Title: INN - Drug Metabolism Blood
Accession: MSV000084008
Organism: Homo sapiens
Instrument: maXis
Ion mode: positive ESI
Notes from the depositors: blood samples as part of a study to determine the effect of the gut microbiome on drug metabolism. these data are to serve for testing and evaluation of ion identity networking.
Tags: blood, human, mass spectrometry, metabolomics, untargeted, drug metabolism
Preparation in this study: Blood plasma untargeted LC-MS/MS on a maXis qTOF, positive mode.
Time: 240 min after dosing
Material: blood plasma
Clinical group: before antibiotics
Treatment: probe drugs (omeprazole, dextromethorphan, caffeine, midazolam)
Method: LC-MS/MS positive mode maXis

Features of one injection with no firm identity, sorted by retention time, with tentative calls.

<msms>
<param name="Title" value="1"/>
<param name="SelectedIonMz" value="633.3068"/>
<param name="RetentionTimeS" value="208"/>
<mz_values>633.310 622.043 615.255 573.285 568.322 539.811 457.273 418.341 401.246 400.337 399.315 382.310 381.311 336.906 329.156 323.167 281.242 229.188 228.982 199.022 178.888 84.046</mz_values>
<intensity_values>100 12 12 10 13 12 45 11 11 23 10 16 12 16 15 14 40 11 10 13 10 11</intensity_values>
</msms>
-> Mass differences fit C2H4O2 to 573.285, C6H8O6 to 457.273. Small ions: 84.046 C4H6NO+. Possible markers: 84.046 (glutamate or glutamine fragment). No formula scored well. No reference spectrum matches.

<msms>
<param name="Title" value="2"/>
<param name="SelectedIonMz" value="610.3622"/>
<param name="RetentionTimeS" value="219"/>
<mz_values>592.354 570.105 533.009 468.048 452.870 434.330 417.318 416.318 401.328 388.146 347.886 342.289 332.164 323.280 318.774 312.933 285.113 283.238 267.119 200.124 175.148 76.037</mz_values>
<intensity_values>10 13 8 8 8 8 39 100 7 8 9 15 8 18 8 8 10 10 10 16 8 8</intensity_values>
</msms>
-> Ion C32H52NO10+, likely [M+H]+ of C32H51NO10; structure open. This scan alone may not settle the call.
Ranked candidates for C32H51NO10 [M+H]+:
  CC(CCC(=O)NCC(=O)O)C1CCC2C3CCC4CC(OC5OC(C(=O)O)C(O)C(O)C5O)CCC4(C)C3CCC12C: 0.35
  not listed: 0.65

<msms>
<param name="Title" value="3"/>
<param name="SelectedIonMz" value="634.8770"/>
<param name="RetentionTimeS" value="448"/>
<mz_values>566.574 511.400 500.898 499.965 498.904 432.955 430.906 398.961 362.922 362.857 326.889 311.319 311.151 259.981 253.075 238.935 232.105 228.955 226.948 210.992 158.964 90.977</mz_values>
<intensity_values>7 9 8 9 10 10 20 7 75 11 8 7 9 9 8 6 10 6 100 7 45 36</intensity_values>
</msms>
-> Reads as inorganic or metal-containing ion.
